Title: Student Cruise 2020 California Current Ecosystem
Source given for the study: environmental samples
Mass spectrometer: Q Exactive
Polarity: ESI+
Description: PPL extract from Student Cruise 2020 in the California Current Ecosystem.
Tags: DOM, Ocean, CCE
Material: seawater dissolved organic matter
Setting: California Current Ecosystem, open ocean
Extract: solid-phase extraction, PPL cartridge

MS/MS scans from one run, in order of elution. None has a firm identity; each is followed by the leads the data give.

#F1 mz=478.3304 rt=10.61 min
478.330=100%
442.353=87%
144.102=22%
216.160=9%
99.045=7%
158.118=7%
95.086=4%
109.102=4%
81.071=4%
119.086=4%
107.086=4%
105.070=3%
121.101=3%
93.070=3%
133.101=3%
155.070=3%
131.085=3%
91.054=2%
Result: Low-mass fragments fit 158.118 C8H16NO2+, 144.102 C7H14NO2+, 99.045 C5H7O2+, 95.086 C7H11+. No confident formula. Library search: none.

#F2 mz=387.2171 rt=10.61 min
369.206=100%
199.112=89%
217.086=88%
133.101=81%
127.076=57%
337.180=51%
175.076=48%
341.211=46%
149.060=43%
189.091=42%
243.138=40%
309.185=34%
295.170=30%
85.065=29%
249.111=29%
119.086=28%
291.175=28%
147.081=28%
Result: Ion formula C23H31O5+; adduct and structure open.

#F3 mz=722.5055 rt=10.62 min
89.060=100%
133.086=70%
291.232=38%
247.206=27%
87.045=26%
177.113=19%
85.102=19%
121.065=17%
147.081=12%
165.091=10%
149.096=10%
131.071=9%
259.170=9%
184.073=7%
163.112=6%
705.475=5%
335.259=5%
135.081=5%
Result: [M+NH4]+ of C37H68O12; a weak lead is CCCCCCCCCc1ccc(OCCOCCOCCOCCOCCOCCOCCOCCOCCOCCOCCO)cc1 or something close to it. Likely class: Phenol ethers.
Candidates for C37H68O12 [M+NH4]+, with the chance of each: CCCCCCCCCc1ccc(OCCOCCOCCOCCOCCOCCOCCOCCOCCOCCOCCO)cc1 37%; CCCCCCC(C)(C)c1ccc(OCCOCCOCCOCCOCCOCCOCCOCCOCCOCCOCCO)cc1 11%; CCC(C)CCC(CC)c1ccc(OCCOCCOCCOCCOCCOCCOCCOCCOCCOCCOCCO)cc1 6%; none of these 46%

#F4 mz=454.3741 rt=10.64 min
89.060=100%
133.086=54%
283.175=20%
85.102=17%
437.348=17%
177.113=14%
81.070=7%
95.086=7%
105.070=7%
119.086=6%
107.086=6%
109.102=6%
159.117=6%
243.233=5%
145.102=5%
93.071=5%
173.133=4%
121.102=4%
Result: Mass differences fit NH3 to 437.348. [M+NH4]+ of C23H48O7; a weak lead is CCCCCCCCCCCOCCOCCOCCOCCOCCOCCO or something close to it. Likely class: Organooxygen compounds.
Candidates for C23H48O7 [M+NH4]+, with the chance of each: CCCCCCCCCCCOCCOCCOCCOCCOCCOCCO 62%; none of these 38%

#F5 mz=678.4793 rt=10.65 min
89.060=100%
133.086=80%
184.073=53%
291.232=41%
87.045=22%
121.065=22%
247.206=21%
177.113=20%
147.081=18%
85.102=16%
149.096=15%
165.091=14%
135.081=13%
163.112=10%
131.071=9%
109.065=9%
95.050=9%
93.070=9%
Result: Low-mass fragments fit 163.112 C11H15O+, 147.081 C10H11O+, 135.081 C9H11O+, 133.086 C6H13O3+, 121.065 C8H9O+, 89.060 C4H9O2+, 87.045 C4H7O2+, 85.102 C6H13+. No confident formula. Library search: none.

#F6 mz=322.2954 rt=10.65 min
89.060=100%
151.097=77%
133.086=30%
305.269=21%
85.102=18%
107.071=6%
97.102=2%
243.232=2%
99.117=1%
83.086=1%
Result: Mass differences fit NH3 to 305.269. [M+NH4]+ of C17H36O4; a weak lead is 2-[2-(2-undecoxyethoxy)ethoxy]ethanol, CCCCCCCCCCCOCCOCCOCCO or something close to it. Likely class: Organooxygen compounds.
Candidates for C17H36O4 [M+NH4]+, with the chance of each: 2-[2-(2-undecoxyethoxy)ethoxy]ethanol, CCCCCCCCCCCOCCOCCOCCO 69%; 2-[2-[2-(9-methyldecoxy)ethoxy]ethoxy]ethanol, CC(C)CCCCCCCCOCCOCCOCCO 7%; none of these 24%

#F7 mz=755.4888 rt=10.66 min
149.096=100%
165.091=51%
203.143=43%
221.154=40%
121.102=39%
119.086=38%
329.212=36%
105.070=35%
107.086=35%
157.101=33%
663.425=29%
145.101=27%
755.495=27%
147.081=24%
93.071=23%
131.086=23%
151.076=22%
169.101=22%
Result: Low-mass fragments fit 157.101 C12H13+, 149.096 C10H13O+, 145.101 C11H13+, 121.102 C9H13+, 119.086 C9H11+, 107.086 C8H11+, 105.070 C8H9+, 93.071 C7H9+. Candidate ion formulas, none certain: C48H67O7+ (91% of fragment height). Top candidate: [M+H]+ of C48H66O7. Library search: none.

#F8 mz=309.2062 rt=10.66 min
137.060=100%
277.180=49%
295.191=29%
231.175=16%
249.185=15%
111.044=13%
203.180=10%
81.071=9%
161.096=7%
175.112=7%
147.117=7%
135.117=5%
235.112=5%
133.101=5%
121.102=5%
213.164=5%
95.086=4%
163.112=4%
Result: Mass differences fit CH4O to 277.180, C2H4O2 to 249.185. Ion C18H29O4+, likely [M+H]+ of C18H28O4; structure open.

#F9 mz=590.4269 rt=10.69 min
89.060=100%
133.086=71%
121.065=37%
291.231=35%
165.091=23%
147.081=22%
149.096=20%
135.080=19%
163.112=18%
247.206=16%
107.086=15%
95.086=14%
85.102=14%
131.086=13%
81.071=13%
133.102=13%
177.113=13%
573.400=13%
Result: [M+NH4]+ of C31H56O9; a weak lead is CCCCCCCCCc1ccc(OCCOCCOCCOCCOCCOCCOCCOCCO)cc1 or something close to it. Likely class: Phenol ethers.
Candidates for C31H56O9 [M+NH4]+, with the chance of each: CCCCCCCCCc1ccc(OCCOCCOCCOCCOCCOCCOCCOCCO)cc1 30%; CCCCCCC(C)(C)c1ccc(OCCOCCOCCOCCOCCOCCOCCOCCO)cc1 20%; none of these 50%

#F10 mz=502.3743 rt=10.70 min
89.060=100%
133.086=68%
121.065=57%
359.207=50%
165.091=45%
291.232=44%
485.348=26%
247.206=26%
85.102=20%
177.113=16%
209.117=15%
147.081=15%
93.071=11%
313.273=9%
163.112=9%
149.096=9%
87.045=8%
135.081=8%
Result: [M+NH4]+ of C27H48O7; a weak lead is CCCCCCCCCc1ccc(OCCOCCOCCOCCOCCOCCO)cc1 or something close to it. Likely class: Benzene and substituted derivatives.
Candidates for C27H48O7 [M+NH4]+, with the chance of each: CCCCCCC(C)(C)c1ccc(OCCOCCOCCOCCOCCOCCO)cc1 21%; CCCCCCCCCc1ccc(OCCOCCOCCOCCOCCOCCO)cc1 14%; none of these 65%

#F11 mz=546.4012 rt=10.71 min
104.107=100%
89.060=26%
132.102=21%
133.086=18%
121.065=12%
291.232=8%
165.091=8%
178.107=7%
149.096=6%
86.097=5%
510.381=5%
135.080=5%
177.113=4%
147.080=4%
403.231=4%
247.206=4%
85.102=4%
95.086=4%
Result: Tentative composition C29H56NO8+.

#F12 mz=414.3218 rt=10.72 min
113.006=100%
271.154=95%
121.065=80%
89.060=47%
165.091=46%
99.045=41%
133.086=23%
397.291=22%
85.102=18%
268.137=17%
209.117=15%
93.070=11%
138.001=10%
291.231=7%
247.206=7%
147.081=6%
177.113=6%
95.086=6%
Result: Ion C23H44NO5+, likely [M+NH4]+ of C23H40O5; structure open.

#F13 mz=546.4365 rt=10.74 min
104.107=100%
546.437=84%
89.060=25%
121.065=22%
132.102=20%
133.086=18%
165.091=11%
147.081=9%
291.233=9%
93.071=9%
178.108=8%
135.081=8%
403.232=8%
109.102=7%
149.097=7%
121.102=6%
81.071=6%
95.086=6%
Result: Tentative composition C30H60NO7+. The call may need more than this one scan.

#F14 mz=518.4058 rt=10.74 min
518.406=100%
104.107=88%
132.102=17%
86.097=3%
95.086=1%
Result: [M+H]+ of C28H55NO7; a weak lead is LDGCC 18:0, CCCCCCCCCCCCCCCCCC(=O)OCC(O)COC(OCC[N+](C)(C)C)C(=O)[O-] or something close to it.
Candidates for C28H55NO7 [M+H]+, with the chance of each: LDGCC 18:0, CCCCCCCCCCCCCCCCCC(=O)OCC(O)COC(OCC[N+](C)(C)C)C(=O)[O-] 61%; none of these 39%

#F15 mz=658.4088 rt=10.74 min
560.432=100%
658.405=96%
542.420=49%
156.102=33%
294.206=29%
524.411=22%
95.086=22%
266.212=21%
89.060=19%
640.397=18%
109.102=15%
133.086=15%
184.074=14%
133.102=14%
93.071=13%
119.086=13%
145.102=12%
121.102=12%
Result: Low-mass fragments fit 156.102 C8H14NO2+, 133.102 C10H13+, 133.086 C6H13O3+, 119.086 C9H11+, 109.102 C8H13+, 95.086 C7H11+, 93.071 C7H9+, 89.060 C4H9O2+. Candidate ion formulas, none certain: C34H61NO9P+ (92% of fragment height). Top candidate: [M+H]+ of C34H60NO9P. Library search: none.

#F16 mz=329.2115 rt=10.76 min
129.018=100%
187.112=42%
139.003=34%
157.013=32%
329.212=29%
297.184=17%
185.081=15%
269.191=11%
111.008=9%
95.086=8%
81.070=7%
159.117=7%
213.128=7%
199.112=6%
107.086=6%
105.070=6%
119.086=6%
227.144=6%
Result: Mass differences fit C2H4O2 to 269.191. Ion formula C21H29O3+; adduct and structure open. Much of the strong signal is not assigned to this ion.

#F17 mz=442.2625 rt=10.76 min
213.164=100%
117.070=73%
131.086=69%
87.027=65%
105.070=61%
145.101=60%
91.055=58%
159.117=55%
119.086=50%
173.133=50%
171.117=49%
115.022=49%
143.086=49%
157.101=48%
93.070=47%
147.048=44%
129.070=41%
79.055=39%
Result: Ion C23H40NO5S+, likely [M+NH4]+ of C23H36O5S; structure open.

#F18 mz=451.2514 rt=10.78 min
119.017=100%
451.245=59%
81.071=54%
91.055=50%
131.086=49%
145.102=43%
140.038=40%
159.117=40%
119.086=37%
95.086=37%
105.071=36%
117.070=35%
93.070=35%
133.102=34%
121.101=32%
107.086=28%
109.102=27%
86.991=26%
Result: Low-mass fragments fit 159.117 C12H15+, 145.102 C11H13+, 131.086 C10H11+, 119.086 C9H11+, 105.071 C8H9+, 95.086 C7H11+, 91.055 C7H7+, 81.071 C6H9+. Candidate ion formulas, none certain: C25H39O5S+ (95% of fragment height). Top candidate: [M+H]+ of C25H38O5S. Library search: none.

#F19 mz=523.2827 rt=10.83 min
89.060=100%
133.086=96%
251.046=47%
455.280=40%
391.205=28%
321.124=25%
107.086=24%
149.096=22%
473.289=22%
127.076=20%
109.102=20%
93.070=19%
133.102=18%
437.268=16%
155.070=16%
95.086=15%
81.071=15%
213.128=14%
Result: Low-mass fragments fit 133.102 C10H13+, 133.086 C6H13O3+, 127.076 C7H11O2+, 109.102 C8H13+, 107.086 C8H11+, 95.086 C7H11+, 93.070 C7H9+, 89.060 C4H9O2+. No confident formula. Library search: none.

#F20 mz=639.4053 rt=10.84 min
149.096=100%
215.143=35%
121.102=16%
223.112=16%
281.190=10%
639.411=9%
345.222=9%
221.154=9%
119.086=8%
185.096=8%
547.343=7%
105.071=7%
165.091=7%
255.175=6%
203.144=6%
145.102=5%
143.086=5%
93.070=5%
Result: Tentative composition C42H55O5+.

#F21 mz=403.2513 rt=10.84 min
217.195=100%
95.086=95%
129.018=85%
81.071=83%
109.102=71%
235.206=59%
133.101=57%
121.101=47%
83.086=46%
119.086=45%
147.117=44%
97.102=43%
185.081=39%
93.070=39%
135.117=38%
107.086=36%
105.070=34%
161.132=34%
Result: Tentative composition C21H39O5S+. This ion alone may not settle the call.

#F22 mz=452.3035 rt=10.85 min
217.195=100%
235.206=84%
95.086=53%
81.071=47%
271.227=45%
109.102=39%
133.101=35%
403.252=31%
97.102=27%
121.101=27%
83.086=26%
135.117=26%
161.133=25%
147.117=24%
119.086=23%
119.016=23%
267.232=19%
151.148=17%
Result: Ion C22H46NO6S+, likely [M+NH4]+ of C22H42O6S; structure open.

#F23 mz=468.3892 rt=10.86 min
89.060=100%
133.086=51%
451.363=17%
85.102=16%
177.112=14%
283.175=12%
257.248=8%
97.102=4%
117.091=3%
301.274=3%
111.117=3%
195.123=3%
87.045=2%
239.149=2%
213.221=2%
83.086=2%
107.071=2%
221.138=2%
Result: Ion C24H54NO7+, likely [M+NH4]+ of C24H50O7; structure open. Likely class: Organooxygen compounds.
Candidates for C24H50O7 [M+NH4]+, with the chance of each: Hexaethylene glycol monododecyl ether, CCCCCCCCCCCCOCCOCCOCCOCCOCCOCCO 34%; CCCCCCCCCCC(C)OCCOCCOCCOCCOCCOCCO (in silico) 5%; none of these 61%

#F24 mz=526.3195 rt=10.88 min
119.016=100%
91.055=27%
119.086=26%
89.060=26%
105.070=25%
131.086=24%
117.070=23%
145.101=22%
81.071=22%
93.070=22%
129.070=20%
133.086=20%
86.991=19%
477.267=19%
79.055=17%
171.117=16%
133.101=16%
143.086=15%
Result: Tentative composition C28H48NO6S+.

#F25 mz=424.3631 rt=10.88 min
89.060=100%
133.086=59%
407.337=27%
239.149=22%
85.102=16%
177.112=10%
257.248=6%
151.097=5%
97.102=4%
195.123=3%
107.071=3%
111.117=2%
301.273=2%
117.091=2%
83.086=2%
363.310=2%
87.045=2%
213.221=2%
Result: Mass differences fit NH3 to 407.337. [M+NH4]+ of C22H46O6; a weak lead is Laureth-5, CCCCCCCCCCCCOCCOCCOCCOCCOCCO or something close to it. Likely class: Organooxygen compounds.
Candidates for C22H46O6 [M+NH4]+, with the chance of each: Laureth-5, CCCCCCCCCCCCOCCOCCOCCOCCOCCO 67%; none of these 33%
